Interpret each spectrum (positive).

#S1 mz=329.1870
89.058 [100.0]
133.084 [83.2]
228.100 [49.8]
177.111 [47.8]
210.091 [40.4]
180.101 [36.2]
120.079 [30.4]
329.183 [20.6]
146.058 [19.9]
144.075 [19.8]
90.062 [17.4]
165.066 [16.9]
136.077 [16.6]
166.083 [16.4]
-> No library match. No confident formula. Low-mass fragments fit 89.058 C4H9O2+. Possible markers: 89.058 (polyethylene glycol unit). RT = 3.2 min

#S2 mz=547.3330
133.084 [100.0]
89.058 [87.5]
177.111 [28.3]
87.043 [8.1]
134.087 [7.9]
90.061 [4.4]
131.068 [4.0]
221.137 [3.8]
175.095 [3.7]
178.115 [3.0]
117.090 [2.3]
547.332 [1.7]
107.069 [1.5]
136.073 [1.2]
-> [M+H]+ of C24H50O13, probably dodecaethylene glycol, OCCOCCOCCOCCOCCOCCOCCOCCOCCOCCOCCOCCO. Likely class: Organooxygen compounds. RT = 3.0 min.
Possible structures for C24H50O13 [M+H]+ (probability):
  dodecaethylene glycol, OCCOCCOCCOCCOCCOCCOCCOCCOCCOCCOCCOCCO, p=0.83
  other, p=0.17
Peaks:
  87.043 C4H7O2+
  89.058 C4H9O2+ from *CCOCCO
  133.084 C6H13O3+ from *CCOCCOCCO
  177.111 C8H17O4+ from *CCOCCOCCOCCO
  547.332 C24H51O13+ precursor

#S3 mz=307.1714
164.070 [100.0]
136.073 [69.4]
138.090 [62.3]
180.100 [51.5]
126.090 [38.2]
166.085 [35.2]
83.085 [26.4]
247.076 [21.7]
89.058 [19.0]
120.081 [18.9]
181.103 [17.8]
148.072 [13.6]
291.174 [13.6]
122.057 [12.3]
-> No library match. No confident formula. Low-mass fragments fit 89.058 C4H9O2+, 83.085 C6H11+. Possible markers: 89.058 (polyethylene glycol unit). RT = 3.1 min

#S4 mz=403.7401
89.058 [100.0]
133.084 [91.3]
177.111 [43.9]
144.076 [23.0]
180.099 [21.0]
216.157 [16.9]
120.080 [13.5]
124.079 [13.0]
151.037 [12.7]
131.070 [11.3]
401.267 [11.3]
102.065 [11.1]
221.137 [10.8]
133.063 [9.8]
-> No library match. No confident formula. Low-mass fragments fit 120.080 C8H10N+, 89.058 C4H9O2+. Possible markers: 89.058 (polyethylene glycol unit). RT = 3.3 min

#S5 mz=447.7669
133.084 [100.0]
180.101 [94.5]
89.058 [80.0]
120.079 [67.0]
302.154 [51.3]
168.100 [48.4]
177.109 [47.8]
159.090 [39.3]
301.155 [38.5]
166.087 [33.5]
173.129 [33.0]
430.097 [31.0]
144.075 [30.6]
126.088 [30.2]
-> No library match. No confident formula. Low-mass fragments fit 89.058 C4H9O2+. Possible markers: 89.058 (polyethylene glycol unit). RT = 3.4 min

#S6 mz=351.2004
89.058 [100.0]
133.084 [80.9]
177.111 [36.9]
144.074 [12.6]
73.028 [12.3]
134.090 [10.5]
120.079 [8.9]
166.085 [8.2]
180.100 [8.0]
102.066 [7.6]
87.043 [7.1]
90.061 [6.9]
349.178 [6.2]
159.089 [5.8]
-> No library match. No confident formula. Low-mass fragments fit 89.058 C4H9O2+, 87.043 C4H7O2+, 73.028 C3H5O2+. Possible markers: 89.058 (polyethylene glycol unit). RT = 3.2 min

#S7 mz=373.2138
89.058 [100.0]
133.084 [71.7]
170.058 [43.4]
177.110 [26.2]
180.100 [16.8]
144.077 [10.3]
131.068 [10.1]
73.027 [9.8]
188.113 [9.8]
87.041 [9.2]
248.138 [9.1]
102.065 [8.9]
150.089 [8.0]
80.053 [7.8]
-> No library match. No confident formula. Low-mass fragments fit 89.058 C4H9O2+, 87.041 C4H7O2+, 73.027 C3H5O2+. Possible markers: 89.058 (polyethylene glycol unit). RT = 3.3 min

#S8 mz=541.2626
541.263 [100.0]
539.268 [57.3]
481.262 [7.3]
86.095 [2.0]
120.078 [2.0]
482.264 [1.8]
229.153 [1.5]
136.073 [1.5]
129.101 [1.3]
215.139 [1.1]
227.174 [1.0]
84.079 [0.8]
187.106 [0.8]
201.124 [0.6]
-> Best ion formula, uncertain: C22H46KO12+. This ion alone may not settle the call. RT = 3.0 min

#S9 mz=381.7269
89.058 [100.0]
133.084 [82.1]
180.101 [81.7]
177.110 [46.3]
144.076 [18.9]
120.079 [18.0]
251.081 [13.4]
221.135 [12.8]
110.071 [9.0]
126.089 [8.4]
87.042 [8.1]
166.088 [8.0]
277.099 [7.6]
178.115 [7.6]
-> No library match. No confident formula. Low-mass fragments fit 89.058 C4H9O2+, 87.042 C4H7O2+. Possible markers: 89.058 (polyethylene glycol unit). RT = 3.3 min

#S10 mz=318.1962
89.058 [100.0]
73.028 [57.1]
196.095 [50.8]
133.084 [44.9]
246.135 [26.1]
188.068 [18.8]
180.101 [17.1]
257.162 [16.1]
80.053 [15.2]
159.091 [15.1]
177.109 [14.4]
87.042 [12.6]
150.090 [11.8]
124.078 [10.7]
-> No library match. No confident formula. Low-mass fragments fit 89.058 C4H9O2+, 87.042 C4H7O2+, 73.028 C3H5O2+. Possible markers: 89.058 (polyethylene glycol unit). RT = 3.2 min

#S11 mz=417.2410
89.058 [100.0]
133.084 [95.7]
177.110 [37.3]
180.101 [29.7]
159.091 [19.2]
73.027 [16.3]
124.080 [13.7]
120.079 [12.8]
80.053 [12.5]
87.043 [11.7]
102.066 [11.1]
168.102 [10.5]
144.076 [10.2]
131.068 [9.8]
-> Probably not a sample metabolite as such: magnesium adduct ion, MgC13H37N4O9+. RT = 3.3 min

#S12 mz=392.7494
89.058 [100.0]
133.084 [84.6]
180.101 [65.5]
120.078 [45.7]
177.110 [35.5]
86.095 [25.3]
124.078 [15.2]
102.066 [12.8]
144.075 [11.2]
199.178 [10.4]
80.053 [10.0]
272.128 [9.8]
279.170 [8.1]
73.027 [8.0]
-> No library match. No confident formula. Low-mass fragments fit 89.058 C4H9O2+, 86.095 C5H12N+, 73.027 C3H5O2+. Possible markers: 89.058 (polyethylene glycol unit), 86.095 (leucine or isoleucine immonium). RT = 3.3 min

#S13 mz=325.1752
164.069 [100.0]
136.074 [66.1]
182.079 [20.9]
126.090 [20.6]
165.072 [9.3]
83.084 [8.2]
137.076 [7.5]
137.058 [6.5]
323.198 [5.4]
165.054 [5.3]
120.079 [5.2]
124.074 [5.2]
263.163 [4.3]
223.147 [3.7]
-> Best ion formula, uncertain: C16H25N2O5+. The call may need more than this one scan. RT = 3.0 min.
Peaks:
  83.084 C6H11+
  120.079 C8H10N+
  124.074 C7H10NO+
  126.090 C7H12NO+
  136.074 C8H10NO+
  137.058 C8H9O2+
  164.069 C9H10NO2+
  165.054 C9H9O3+
  182.079 C9H12NO3+

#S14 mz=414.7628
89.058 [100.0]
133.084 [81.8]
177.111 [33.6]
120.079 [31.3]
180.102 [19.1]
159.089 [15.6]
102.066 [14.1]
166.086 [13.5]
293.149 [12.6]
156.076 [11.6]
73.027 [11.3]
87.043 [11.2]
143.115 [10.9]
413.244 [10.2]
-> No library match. No confident formula. Low-mass fragments fit 89.058 C4H9O2+, 87.043 C4H7O2+, 73.027 C3H5O2+. Possible markers: 89.058 (polyethylene glycol unit). RT = 3.3 min

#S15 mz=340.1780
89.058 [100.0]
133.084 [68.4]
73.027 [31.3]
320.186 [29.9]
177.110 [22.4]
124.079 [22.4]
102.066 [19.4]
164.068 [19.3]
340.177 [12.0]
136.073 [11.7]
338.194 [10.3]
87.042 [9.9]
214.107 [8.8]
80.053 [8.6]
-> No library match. No confident formula. Low-mass fragments fit 89.058 C4H9O2+, 87.042 C4H7O2+, 73.027 C3H5O2+. Possible markers: 89.058 (polyethylene glycol unit). RT = 3.2 min

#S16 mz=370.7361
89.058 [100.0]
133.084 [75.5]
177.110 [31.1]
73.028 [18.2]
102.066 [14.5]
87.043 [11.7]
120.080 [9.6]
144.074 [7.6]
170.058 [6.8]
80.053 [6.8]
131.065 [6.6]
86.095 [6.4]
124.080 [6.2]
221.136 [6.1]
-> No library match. No confident formula. Low-mass fragments fit 144.074 C5H10N3O2+, 120.080 C8H10N+, 89.058 C4H9O2+, 87.043 C4H7O2+, 86.095 C5H12N+, 73.028 C3H5O2+. Possible markers: 89.058 (polyethylene glycol unit). RT = 3.2 min

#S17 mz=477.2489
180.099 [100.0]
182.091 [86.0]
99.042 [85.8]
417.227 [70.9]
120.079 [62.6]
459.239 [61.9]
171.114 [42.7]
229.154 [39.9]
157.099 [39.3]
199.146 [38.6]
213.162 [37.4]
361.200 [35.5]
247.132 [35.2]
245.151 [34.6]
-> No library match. Tentative formulas, best first: C27H33N4O4+ (score 0.23, explains 96%); C25H38N2O5P+ (score 0.10, explains 96%). Mass differences fit C2H4O2 to 417.227. RT = 3.4 min

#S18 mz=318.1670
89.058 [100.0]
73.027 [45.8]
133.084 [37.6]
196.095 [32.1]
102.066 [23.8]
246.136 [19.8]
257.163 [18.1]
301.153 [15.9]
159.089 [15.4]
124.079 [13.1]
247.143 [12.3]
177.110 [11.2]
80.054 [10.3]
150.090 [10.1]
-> Best ion formula, uncertain: C13H24N3O6+. The call may need more than this one scan. RT = 3.1 min.
Peaks:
  73.027 C3H5O2+
  89.058 C4H9O2+
  133.084 C6H13O3+
  150.090 C9H12NO+
  159.089 C10H11N2+
  177.110 C8H17O4+
  196.095 C10H14NO3+

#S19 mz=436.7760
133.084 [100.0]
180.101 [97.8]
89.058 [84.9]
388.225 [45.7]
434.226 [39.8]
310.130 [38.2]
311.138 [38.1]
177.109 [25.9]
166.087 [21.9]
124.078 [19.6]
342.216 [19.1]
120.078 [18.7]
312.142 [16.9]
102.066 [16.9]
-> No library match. No confident formula. Low-mass fragments fit 89.058 C4H9O2+. Possible markers: 89.058 (polyethylene glycol unit). RT = 3.4 min

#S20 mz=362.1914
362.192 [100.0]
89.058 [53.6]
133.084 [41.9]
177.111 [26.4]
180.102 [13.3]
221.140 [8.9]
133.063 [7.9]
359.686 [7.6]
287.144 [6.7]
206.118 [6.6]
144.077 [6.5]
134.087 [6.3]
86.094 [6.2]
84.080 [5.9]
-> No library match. Tentative formulas, best first: C15H28N3O7+ (score 0.10, explains 87%). Low-mass fragments fit 89.058 C4H9O2+, 86.094 C5H12N+, 84.080 C5H10N+. Possible markers: 89.058 (polyethylene glycol unit). RT = 3.2 min

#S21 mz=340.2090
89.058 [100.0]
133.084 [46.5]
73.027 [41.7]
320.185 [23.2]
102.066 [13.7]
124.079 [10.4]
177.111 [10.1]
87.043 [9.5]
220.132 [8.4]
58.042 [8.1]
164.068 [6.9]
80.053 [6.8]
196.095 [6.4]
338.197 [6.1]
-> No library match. Tentative formulas, best first: C18H30NO5+ (score 0.28, explains 80%). Low-mass fragments fit 89.058 C4H9O2+, 87.043 C4H7O2+, 73.027 C3H5O2+. Possible markers: 89.058 (polyethylene glycol unit). RT = 3.2 min

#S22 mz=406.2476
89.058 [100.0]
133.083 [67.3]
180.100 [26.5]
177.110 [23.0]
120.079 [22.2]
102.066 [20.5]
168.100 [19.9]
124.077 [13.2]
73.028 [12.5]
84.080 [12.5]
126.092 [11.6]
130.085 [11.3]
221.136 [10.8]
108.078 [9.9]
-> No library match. No confident formula. Low-mass fragments fit 126.092 C7H12NO+, 89.058 C4H9O2+, 84.080 C5H10N+, 73.028 C3H5O2+. Possible markers: 89.058 (polyethylene glycol unit). RT = 3.3 min

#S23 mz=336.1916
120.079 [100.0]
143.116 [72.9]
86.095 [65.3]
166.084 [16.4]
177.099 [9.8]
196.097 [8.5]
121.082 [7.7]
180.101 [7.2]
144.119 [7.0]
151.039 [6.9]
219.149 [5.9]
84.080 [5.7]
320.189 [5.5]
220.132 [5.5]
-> Likely formula C17H25N3O4 ([M+H]+, ion C17H26N3O4+). RT = 3.1 min.
Possible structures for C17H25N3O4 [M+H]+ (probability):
  Gly-Leu-Phe, CC(C)CC(NC(=O)CN)C(=O)NC(Cc1ccccc1)C(=O)O, p=0.30
  Leu-Gly-Phe, CC(C)CC(N)C(=O)NCC(=O)NC(Cc1ccccc1)C(=O)O, p=0.17
  other, p=0.53
Peaks:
  84.080 C5H10N+
  86.095 C5H12N+
  120.079 C8H10N+
  143.116 C7H15N2O+
  151.039 C8H7O3+
  166.084 C9H12NO2+
  177.099 C10H13N2O+
  180.101 C10H14NO2+
  196.097 C10H14NO3+
  219.149 C13H19N2O+
  220.132 C13H18NO2+

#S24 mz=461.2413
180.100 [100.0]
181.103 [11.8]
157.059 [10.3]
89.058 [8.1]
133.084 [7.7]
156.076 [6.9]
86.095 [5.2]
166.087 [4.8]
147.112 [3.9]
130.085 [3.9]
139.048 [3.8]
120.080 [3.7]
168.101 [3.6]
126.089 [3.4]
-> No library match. No confident formula. Low-mass fragments fit 89.058 C4H9O2+, 86.095 C5H12N+. RT = 3.4 min

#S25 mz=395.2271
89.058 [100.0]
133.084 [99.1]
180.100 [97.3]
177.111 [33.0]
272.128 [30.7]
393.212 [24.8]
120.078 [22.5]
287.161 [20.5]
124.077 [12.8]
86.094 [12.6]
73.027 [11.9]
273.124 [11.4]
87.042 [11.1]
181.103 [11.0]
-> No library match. No confident formula. Low-mass fragments fit 89.058 C4H9O2+, 87.042 C4H7O2+, 86.094 C5H12N+, 73.027 C3H5O2+. Possible markers: 89.058 (polyethylene glycol unit). RT = 3.3 min

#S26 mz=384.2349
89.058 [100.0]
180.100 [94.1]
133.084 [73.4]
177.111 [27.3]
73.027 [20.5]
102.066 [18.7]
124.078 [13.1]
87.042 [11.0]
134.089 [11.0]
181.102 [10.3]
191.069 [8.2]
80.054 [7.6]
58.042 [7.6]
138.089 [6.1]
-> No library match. Tentative formulas, best first: C20H34NO6+ (score 0.16, explains 84%). Low-mass fragments fit 89.058 C4H9O2+, 87.042 C4H7O2+, 73.027 C3H5O2+. Possible markers: 89.058 (polyethylene glycol unit). RT = 3.3 min

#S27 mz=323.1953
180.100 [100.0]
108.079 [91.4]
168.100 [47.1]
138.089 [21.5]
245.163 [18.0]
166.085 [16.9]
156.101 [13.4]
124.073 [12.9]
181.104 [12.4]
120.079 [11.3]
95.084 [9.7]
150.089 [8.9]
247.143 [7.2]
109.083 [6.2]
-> Best ion formula, uncertain: C17H27N2O4+. RT = 3.4 min.
Peaks:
  95.084 C7H11+
  108.079 C7H10N+
  120.079 C8H10N+
  124.073 C7H10NO+
  138.089 C8H12NO+
  150.089 C9H12NO+
  156.101 C8H14NO2+
  166.085 C9H12NO2+
  168.100 C9H14NO2+
  180.100 C10H14NO2+
  245.163 C15H21N2O+ (C2H6O3 lost)
  247.143 C14H19N2O2+ (C3H8O2 lost)

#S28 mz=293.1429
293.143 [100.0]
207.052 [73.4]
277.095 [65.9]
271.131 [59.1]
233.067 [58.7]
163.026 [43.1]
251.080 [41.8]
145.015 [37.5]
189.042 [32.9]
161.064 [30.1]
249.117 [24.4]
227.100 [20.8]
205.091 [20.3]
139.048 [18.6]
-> Probably not a sample metabolite as such: calcium adduct ion, CaC15H25O3+. RT = 3.1 min

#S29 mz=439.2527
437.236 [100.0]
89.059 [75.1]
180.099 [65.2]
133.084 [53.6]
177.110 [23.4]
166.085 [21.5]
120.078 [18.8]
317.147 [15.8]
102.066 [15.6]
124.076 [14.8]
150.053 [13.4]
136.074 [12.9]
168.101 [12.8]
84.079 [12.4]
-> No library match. No confident formula. Low-mass fragments fit 124.076 C7H10NO+, 89.059 C4H9O2+, 84.079 C5H10N+. Possible markers: 89.059 (polyethylene glycol unit). RT = 3.4 min

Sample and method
Species: Homo sapiens
Acquired on: maXis
Material: homogenized human fecal material
Method: positive polarity, maXis Q-TOF
Dataset: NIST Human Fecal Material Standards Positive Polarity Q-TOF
